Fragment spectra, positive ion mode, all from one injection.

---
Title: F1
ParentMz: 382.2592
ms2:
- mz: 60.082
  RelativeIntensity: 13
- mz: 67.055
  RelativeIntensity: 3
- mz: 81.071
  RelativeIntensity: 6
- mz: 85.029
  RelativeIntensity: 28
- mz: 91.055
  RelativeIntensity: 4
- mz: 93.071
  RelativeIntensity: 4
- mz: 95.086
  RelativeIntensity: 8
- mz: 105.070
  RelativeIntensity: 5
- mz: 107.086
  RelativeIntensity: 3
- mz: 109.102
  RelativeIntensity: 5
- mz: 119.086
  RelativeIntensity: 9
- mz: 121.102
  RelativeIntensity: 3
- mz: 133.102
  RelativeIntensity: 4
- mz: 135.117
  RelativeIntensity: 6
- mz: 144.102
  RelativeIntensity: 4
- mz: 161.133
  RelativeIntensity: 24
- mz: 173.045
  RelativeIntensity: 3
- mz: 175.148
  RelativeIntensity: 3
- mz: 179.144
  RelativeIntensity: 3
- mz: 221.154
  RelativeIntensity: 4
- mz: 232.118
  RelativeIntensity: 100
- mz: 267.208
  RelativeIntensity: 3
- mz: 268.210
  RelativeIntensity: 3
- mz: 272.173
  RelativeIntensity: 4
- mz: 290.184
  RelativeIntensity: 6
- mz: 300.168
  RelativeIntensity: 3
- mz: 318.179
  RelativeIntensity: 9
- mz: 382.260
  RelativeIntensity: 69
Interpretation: Likely formula C21H35NO5 ([M+H]+, ion C21H36NO5+). Likely class: Fatty Acyls. Confidence 0.76. tR 695 s.
Peak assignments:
- m/z 382.260 precursor
- m/z 232.118 C10H18NO5+ (C11H18 lost)
- m/z 221.154 C14H21O2+ (C7H15NO3 lost)
- m/z 161.133 C12H17+
- m/z 135.117 C10H15+
- m/z 119.086 C9H11+
- m/z 109.102 C8H13+
- m/z 105.070 C8H9+
- m/z 95.086 C7H11+
- m/z 93.071 C7H9+
- m/z 91.055 C7H7+
- m/z 85.029 C4H5O2+
- m/z 81.071 C6H9+
- m/z 60.082 C3H10N+

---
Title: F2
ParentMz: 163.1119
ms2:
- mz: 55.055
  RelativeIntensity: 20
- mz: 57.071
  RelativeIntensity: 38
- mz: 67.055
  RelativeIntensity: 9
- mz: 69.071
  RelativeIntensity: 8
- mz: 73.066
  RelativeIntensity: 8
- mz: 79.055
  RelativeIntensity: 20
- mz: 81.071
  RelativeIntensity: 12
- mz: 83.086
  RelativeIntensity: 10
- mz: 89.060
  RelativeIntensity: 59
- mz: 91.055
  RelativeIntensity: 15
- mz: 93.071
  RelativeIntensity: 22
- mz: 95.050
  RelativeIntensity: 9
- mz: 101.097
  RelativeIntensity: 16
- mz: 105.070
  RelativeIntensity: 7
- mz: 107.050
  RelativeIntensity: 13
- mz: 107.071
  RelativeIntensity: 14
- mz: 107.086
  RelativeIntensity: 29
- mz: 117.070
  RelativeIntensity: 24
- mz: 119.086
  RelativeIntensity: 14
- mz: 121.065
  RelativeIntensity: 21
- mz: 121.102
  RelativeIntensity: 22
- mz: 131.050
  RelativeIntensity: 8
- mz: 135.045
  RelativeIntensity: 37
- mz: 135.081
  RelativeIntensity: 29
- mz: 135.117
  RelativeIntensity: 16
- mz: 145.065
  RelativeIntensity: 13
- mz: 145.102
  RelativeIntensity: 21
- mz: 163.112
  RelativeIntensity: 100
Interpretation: Ion formula C11H15O+; adduct and structure open. Confidence 1.00. tR 695 s.
Peak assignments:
- m/z 163.112 precursor
- m/z 145.102 C11H13+ (H2O lost)
- m/z 135.117 C10H15+ (CO lost)
- m/z 135.081 C9H11O+ (C2H4 lost)
- m/z 121.102 C9H13+ (C2H2O lost)
- m/z 121.065 C8H9O+ (C3H6 lost)
- m/z 119.086 C9H11+ (C2H4O lost)
- m/z 117.070 C9H9+ (C2H6O lost)
- m/z 107.086 C8H11+ (C3H4O lost)
- m/z 107.050 C7H7O+ (C4H8 lost)
- m/z 105.070 C8H9+ (C3H6O lost)
- m/z 95.050 C6H7O+ (C5H8 lost)
- m/z 93.071 C7H9+ (C4H6O lost)
- m/z 91.055 C7H7+ (C4H8O lost)
- m/z 83.086 C6H11+ (C5H4O lost)
- m/z 81.071 C6H9+ (C5H6O lost)
- m/z 79.055 C6H7+ (C5H8O lost)
- m/z 73.066 C4H9O+ (C7H6 lost)
- m/z 69.071 C5H9+ (C6H6O lost)
- m/z 67.055 C5H7+ (C6H8O lost)
- m/z 57.071 C4H9+ (C7H6O lost)
- m/z 55.055 C4H7+ (C7H8O lost)

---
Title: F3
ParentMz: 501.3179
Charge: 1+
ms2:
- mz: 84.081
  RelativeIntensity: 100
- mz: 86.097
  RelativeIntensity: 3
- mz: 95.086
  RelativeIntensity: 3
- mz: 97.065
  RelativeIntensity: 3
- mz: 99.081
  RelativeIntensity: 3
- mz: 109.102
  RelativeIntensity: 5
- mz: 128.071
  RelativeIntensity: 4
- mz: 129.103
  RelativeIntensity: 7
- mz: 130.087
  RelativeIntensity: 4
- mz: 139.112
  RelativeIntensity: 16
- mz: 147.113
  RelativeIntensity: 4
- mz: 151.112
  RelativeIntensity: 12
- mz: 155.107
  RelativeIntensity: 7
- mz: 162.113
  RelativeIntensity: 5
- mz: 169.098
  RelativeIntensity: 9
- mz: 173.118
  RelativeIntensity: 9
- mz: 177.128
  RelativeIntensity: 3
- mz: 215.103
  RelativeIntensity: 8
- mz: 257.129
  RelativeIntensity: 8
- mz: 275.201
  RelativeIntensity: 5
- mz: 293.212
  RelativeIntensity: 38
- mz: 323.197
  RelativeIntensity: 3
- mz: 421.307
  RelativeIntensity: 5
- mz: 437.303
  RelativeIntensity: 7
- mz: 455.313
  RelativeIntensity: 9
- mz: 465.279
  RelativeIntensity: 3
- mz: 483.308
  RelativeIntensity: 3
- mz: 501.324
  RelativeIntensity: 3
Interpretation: Ranked ion formulas (unconfirmed): C25H45N2O8+ 0.90. If right, neutral C25H44N2O8, [M+H]+. Under C25H45N2O8+: fragments: 455.313 C24H43N2O6+, 437.303 C24H41N2O5+, 421.307 C24H41N2O4+, 293.212 C18H29O3+, 275.201 C18H27O2+, 257.129 C15H17N2O2+, 215.103 C9H15N2O4+, 173.118 C9H17O3+, 169.098 C8H13N2O2+, 162.113 C7H16NO3+, 155.107 C9H15O2+, 151.112 C10H15O+, 139.112 C9H15O+, 129.103 C6H13N2O+, 128.071 C6H10NO2+, 109.102 C8H13+, 84.081 C5H10N+. tR 695 s.

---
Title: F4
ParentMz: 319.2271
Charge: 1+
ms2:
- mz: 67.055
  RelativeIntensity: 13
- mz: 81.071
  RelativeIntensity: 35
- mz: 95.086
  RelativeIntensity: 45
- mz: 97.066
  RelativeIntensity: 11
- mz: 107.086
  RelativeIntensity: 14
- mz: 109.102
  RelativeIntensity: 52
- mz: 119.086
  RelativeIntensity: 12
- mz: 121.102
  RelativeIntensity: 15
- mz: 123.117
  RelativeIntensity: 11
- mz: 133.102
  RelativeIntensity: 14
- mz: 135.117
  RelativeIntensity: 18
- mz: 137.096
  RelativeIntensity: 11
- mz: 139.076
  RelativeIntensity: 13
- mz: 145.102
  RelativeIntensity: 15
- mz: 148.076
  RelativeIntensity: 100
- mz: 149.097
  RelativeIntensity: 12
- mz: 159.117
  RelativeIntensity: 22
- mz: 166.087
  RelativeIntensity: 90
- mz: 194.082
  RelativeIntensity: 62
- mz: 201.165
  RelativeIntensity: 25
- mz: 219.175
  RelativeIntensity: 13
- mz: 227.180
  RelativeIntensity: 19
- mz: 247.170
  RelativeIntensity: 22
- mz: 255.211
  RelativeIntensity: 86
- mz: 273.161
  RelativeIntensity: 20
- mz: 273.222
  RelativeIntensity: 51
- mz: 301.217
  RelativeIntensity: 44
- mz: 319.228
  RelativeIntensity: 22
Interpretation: Precursor loses H2O to 301.217, CH2O2 to 273.222, CH2O2 + H2O to 255.211. By mass alone: 159.117 C12H15+, 149.097 C10H13O+, 145.102 C11H13+, 135.117 C10H15+, 133.102 C10H13+, 123.117 C9H15+, 121.102 C9H13+, 119.086 C9H11+, 109.102 C8H13+, 107.086 C8H11+, 97.066 C6H9O+, 95.086 C7H11+, 81.071 C6H9+, 67.055 C5H7+. tR 697 s.

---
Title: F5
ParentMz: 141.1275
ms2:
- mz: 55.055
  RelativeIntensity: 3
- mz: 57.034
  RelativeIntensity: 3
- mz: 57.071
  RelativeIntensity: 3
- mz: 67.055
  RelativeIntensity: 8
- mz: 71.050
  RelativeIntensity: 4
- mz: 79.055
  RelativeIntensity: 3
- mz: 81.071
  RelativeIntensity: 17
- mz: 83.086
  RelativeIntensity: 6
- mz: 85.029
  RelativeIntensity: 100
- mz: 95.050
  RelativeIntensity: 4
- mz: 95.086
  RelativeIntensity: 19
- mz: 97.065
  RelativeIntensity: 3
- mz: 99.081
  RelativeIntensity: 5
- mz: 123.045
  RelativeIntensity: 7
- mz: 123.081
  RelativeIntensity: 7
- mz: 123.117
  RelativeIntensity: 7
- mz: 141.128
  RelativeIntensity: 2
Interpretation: Likely formula C9H16O ([M+H]+, ion C9H17O+). Much of the strong signal is not assigned to this ion. tR 696 s.

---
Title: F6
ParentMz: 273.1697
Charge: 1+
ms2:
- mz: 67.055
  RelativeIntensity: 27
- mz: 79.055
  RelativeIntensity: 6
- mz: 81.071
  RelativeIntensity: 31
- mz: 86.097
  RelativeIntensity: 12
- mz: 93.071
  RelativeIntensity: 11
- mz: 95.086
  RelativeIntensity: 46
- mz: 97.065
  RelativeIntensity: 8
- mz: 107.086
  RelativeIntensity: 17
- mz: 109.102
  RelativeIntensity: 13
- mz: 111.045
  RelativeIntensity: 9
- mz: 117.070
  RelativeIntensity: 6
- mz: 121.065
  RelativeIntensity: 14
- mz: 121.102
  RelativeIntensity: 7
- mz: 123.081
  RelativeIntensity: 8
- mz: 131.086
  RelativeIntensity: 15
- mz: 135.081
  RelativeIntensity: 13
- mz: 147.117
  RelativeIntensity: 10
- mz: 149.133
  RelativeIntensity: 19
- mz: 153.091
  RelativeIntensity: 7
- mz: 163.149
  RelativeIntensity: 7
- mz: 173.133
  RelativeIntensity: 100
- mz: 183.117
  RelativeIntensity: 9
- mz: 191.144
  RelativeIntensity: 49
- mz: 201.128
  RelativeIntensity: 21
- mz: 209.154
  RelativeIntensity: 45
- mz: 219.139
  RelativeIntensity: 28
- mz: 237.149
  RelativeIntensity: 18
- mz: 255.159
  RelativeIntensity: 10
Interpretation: Precursor loses H2O to 255.159, 2 H2O to 237.149, 3 H2O to 219.139, CH2O2 + H2O to 209.154. By mass alone: 163.149 C12H19+, 149.133 C11H17+, 123.081 C8H11O+, 121.102 C9H13+, 111.045 C6H7O2+, 109.102 C8H13+, 107.086 C8H11+, 97.065 C6H9O+, 95.086 C7H11+, 93.071 C7H9+, 86.097 C5H12N+, 81.071 C6H9+, 79.055 C6H7+, 67.055 C5H7+. tR 695 s.

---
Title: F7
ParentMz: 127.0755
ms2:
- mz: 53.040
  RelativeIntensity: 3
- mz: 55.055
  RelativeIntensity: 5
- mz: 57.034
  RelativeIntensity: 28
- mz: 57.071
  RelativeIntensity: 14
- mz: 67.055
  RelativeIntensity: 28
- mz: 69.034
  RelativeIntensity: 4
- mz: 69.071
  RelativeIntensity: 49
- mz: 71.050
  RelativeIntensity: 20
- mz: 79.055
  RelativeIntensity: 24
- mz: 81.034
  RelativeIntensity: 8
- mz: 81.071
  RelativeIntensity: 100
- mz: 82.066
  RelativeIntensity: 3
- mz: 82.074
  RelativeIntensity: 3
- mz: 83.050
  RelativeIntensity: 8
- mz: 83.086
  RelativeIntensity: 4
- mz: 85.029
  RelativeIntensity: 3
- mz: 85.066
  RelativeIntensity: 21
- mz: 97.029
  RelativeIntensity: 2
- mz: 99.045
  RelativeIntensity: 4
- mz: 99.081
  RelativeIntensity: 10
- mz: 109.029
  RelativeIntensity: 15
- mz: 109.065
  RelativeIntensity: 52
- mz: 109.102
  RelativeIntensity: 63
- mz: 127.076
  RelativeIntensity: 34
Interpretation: Likely formula C7H10O2 ([M+H]+, ion C7H11O2+). Confidence 0.87. tR 694 s.
Peak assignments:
- m/z 127.076 precursor
- m/z 109.065 C7H9O+ (H2O lost)
- m/z 99.081 C6H11O+ (CO lost)
- m/z 99.045 C5H7O2+ (C2H4 lost)
- m/z 85.066 C5H9O+ (C2H2O lost)
- m/z 83.050 C5H7O+ (C2H4O lost)
- m/z 81.071 C6H9+ (CH2O2 lost)
- m/z 81.034 C5H5O+ (C2H6O lost)
- m/z 79.055 C6H7+ (CH4O2 lost)
- m/z 71.050 C4H7O+ (C3H4O lost)
- m/z 69.071 C5H9+ (C2H2O2 lost)
- m/z 69.034 C4H5O+ (C3H6O lost)
- m/z 67.055 C5H7+ (C2H4O2 lost)
- m/z 57.071 C4H9+ (C3H2O2 lost)
- m/z 57.034 C3H5O+ (C4H6O lost)
- m/z 55.055 C4H7+ (C3H4O2 lost)

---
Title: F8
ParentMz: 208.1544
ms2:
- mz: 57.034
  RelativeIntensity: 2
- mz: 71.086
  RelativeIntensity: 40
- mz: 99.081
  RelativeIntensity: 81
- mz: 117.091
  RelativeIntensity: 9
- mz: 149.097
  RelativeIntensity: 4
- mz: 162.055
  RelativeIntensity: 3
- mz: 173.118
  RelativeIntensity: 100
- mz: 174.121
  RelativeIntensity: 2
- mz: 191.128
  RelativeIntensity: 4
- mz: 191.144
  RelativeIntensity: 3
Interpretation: [M+NH4]+ of C9H18O4; best candidate, uncertain: [(2R)-2,3-dihydroxypropyl] hexanoate, CCCCCC(=O)OCC(O)CO. Confidence 0.53. tR 698 s.
Peak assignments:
- m/z 173.118 C9H17O3+ (H2O + NH3 lost)
- m/z 117.091 C6H13O2+ (C3H9NO2 lost)
- m/z 99.081 C6H11O+ (C3H11NO3 lost)
- m/z 71.086 C5H11+ (C4H11NO4 lost)
Ranked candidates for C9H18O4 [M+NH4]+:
- [(2R)-2,3-dihydroxypropyl] hexanoate, CCCCCC(=O)OCC(O)CO, p=0.53
- something else, p=0.47

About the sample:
Source: Mus musculus
Acquired on: Q-Exactive
Study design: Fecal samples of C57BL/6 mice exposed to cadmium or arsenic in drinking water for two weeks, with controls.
Sample: material: feces; strain: C57BL/6; method: nanoLC Q-Exactive positive DDA; medium: drinking water; time: 2 weeks exposure
Dataset: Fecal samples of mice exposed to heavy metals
